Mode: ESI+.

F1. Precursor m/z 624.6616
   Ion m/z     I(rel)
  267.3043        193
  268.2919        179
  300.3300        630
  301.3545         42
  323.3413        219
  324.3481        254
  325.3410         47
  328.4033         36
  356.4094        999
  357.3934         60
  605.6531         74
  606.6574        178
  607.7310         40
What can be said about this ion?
Tentative composition C41H86NO2+. Eluted at 4003 s.

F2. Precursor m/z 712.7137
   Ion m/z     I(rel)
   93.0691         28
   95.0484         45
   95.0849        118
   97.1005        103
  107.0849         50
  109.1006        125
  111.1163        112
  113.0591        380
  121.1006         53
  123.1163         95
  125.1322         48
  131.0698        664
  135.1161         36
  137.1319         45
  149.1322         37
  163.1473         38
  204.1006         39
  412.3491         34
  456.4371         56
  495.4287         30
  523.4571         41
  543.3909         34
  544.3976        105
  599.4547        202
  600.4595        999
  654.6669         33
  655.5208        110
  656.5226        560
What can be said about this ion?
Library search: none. Formula: undetermined. Small ions: 131.0698 C6H11O3+, 123.1163 C9H15+, 121.1006 C9H13+, 113.0591 C6H9O2+, 111.1163 C8H15+, 109.1006 C8H13+, 107.0849 C8H11+, 97.1005 C7H13+, 95.0849 C7H11+. Eluted at 4022 s.

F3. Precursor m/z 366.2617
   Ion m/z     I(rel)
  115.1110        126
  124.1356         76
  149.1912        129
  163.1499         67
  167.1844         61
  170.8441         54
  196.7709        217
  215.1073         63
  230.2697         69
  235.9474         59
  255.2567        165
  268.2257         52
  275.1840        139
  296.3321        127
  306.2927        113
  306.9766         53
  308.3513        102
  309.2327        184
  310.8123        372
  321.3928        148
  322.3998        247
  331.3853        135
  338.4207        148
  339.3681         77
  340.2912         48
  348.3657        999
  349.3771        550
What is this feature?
Tentative composition C21H36NO4+. Eluted at 3988 s.

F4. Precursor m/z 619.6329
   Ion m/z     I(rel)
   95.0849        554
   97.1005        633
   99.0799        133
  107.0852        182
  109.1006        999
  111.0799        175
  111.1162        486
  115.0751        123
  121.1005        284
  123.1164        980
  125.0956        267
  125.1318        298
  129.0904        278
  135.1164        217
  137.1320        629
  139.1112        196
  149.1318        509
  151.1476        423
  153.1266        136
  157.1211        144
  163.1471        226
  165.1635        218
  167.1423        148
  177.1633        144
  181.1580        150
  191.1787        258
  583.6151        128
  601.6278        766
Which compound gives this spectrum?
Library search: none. Formula candidates: C42H83O2+ (score 0.59, explains 100%). Top candidate: [M+H]+ of C42H82O2. Assuming C42H83O2+: main product ions: 601.6278 C42H81O+, 583.6151 C42H79+, 191.1787 C14H23+, 181.1580 C12H21O+, 177.1633 C13H21+, 167.1423 C11H19O+, 165.1635 C12H21+, 163.1471 C12H19+, 157.1211 C9H17O2+, 153.1266 C10H17O+, 151.1476 C11H19+, 149.1318 C11H17+, 139.1112 C9H15O+, 137.1320 C10H17+, 135.1164 C10H15+, 129.0904 C7H13O2+, 125.1318 C9H17+, 125.0956 C8H13O+, 123.1164 C9H15+, 121.1005 C9H13+, 115.0751 C6H11O2+, 111.1162 C8H15+, 111.0799 C7H11O+, 109.1006 C8H13+, 107.0852 C8H11+, 99.0799 C6H11O+, 97.1005 C7H13+, 95.0849 C7H11+. Eluted at 4031 s.

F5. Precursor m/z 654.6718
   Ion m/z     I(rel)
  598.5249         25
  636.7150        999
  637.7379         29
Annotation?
Likely inorganic or metal-containing ion. Eluted at 4031 s.

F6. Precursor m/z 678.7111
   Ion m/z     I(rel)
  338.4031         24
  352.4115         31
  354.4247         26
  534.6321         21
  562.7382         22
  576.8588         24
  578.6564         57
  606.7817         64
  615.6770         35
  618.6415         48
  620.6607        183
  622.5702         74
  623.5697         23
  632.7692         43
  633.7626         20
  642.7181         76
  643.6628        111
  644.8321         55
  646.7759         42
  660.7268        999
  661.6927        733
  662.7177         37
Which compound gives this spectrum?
Likely inorganic or metal-containing ion. Eluted at 4000 s.

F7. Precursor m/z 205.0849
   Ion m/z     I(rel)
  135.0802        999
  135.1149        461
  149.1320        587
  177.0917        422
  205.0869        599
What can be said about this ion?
Tentative composition C12H13O3+. Eluted at 3992 s.

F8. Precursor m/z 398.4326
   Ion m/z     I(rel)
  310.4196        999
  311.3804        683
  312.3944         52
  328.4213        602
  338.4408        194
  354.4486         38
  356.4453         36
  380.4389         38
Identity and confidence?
Tentative composition C26H56NO+. This scan alone may not settle the call. Eluted at 4028 s.

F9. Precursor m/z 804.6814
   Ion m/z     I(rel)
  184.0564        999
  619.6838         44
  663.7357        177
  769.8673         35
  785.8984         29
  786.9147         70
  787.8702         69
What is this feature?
Tentative composition C46H95NO7P+. This scan alone may not settle the call. Eluted at 3990 s.

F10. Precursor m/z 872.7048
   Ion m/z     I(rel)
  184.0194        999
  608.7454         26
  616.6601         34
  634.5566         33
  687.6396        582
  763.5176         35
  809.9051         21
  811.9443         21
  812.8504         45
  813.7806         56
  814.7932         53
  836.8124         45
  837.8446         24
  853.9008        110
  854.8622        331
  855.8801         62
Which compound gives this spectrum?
Tentative composition C50H99NO8P+. This scan alone may not settle the call. Eluted at 4034 s.

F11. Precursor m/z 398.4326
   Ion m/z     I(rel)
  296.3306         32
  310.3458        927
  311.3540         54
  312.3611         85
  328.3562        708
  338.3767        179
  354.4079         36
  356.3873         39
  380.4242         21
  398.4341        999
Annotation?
Ion formula C26H56NO+; adduct and structure open. This scan alone may not settle the call. Eluted at 4027 s.
Assigned peaks: 310.3458 C21H44N+ (C5H12O lost); 312.3611 C21H46N+ (C5H10O lost); 328.3562 C21H46NO+ (C5H10 lost); 338.3767 C23H48N+ (C3H8O lost); 356.3873 C23H50NO+ (C3H6 lost); 398.4341 C26H56NO+ precursor

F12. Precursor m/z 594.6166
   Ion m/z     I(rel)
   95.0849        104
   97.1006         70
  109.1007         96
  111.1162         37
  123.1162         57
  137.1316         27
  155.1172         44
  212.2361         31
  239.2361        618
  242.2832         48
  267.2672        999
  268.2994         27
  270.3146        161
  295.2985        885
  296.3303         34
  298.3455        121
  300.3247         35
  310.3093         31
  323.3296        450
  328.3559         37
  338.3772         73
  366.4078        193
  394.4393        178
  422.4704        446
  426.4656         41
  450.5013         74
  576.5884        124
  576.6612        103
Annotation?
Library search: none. Formula candidates: C39H80NO2+ (score 0.55, explains 90%). Top candidate: [M+H]+ of C39H79NO2. Assuming C39H80NO2+: fragment formulas: 450.5013 C31H64N+, 426.4656 C28H60NO+, 422.4704 C29H60N+, 394.4393 C27H56N+, 366.4078 C25H52N+, 338.3772 C23H48N+, 323.3296 C22H43O+, 298.3455 C20H44N+, 295.2985 C20H39O+, 270.3146 C18H40N+, 267.2672 C18H35O+, 242.2832 C16H36N+, 239.2361 C16H31O+, 123.1162 C9H15+, 109.1007 C8H13+, 97.1006 C7H13+, 95.0849 C7H11+. Eluted at 4003 s.

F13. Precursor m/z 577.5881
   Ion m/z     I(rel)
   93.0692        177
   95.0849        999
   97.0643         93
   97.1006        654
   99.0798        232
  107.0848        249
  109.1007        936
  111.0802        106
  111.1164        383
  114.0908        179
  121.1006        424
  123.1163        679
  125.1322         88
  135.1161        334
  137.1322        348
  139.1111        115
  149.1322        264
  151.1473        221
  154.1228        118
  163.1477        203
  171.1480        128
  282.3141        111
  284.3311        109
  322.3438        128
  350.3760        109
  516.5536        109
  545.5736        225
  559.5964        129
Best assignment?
C39H77O2+; most likely C39H76O2 as [M+H]+. No structure assigned. Eluted at 3982 s.
Assigned peaks: 93.0692 C7H9+; 95.0849 C7H11+; 97.0643 C6H9O+; 97.1006 C7H13+; 99.0798 C6H11O+; 107.0848 C8H11+; 109.1007 C8H13+; 111.0802 C7H11O+; 111.1164 C8H15+; 121.1006 C9H13+; 123.1163 C9H15+; 125.1322 C9H17+; 135.1161 C10H15+; 137.1322 C10H17+; 139.1111 C9H15O+; 149.1322 C11H17+; 151.1473 C11H19+; 163.1477 C12H19+

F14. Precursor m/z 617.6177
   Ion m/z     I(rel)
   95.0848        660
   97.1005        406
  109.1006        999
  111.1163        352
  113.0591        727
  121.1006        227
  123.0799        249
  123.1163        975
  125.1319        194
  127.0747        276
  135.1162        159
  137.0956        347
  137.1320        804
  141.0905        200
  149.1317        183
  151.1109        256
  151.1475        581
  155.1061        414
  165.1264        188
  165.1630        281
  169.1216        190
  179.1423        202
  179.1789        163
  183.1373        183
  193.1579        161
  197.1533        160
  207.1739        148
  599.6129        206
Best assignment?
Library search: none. Formula candidates: C42H81O2+ (score 0.64, explains 96%). Assuming C42H81O2+: peaks explained: 207.1739 C14H23O+, 197.1533 C12H21O2+, 193.1579 C13H21O+, 183.1373 C11H19O2+, 179.1789 C13H23+, 179.1423 C12H19O+, 169.1216 C10H17O2+, 165.1630 C12H21+, 165.1264 C11H17O+, 155.1061 C9H15O2+, 151.1475 C11H19+, 151.1109 C10H15O+, 149.1317 C11H17+, 141.0905 C8H13O2+, 137.1320 C10H17+, 137.0956 C9H13O+, 135.1162 C10H15+, 127.0747 C7H11O2+, 125.1319 C9H17+, 123.1163 C9H15+, 123.0799 C8H11O+, 121.1006 C9H13+, 113.0591 C6H9O2+, 111.1163 C8H15+, 109.1006 C8H13+, 97.1005 C7H13+, 95.0848 C7H11+. Eluted at 4021 s.

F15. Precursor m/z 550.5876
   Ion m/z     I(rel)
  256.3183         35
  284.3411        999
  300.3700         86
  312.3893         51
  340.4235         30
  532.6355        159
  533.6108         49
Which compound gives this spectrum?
Tentative composition C37H76NO+. This scan alone may not settle the call. Eluted at 4026 s.

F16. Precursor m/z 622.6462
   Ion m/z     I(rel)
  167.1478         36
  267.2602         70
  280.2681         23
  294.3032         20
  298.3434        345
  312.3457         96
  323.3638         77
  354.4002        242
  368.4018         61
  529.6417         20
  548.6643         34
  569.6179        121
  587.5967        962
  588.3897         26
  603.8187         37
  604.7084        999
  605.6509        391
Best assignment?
Ion formula C41H84NO2+; adduct and structure open. This scan alone may not settle the call. Eluted at 4047 s.

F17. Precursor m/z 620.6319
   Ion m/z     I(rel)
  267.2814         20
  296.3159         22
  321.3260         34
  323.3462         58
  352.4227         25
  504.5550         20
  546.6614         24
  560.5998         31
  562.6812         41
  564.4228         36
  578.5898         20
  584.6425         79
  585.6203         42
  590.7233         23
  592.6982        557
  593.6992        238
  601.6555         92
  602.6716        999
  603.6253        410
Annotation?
Likely inorganic or metal-containing ion. Eluted at 3984 s.

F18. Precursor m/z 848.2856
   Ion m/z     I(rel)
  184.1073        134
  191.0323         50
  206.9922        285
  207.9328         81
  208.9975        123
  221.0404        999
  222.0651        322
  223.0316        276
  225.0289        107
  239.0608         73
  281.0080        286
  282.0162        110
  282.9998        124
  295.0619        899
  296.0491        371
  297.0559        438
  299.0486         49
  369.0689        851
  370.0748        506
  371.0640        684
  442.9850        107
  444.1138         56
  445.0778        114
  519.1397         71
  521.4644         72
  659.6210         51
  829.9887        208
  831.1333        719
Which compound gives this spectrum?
Likely siloxane background ion. This scan alone may not settle the call. Eluted at 4045 s.

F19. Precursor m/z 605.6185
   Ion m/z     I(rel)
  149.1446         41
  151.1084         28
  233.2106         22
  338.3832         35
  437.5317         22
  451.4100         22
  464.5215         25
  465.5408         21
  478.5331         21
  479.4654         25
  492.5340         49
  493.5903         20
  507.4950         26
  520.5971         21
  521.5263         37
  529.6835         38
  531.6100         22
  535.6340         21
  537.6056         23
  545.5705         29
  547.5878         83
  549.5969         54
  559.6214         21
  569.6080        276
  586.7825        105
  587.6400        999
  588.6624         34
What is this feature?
Likely inorganic or metal-containing ion. Eluted at 3989 s.

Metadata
Organism: Homo sapiens
Mass spectrometer: LTQ Orbitrap Velos
Study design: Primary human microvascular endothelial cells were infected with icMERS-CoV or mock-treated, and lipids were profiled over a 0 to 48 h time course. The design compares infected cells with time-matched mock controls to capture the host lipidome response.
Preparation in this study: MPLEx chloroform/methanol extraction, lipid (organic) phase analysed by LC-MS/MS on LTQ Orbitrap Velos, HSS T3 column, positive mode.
Run details: time: 48 h; extract: MPLEx chloroform phase (lipids); material: primary human microvascular endothelial cells; treatment: icMERS-CoV infection; method: lipidomics, positive mode, HSS T3 column, LTQ Orbitrap Velos
Title: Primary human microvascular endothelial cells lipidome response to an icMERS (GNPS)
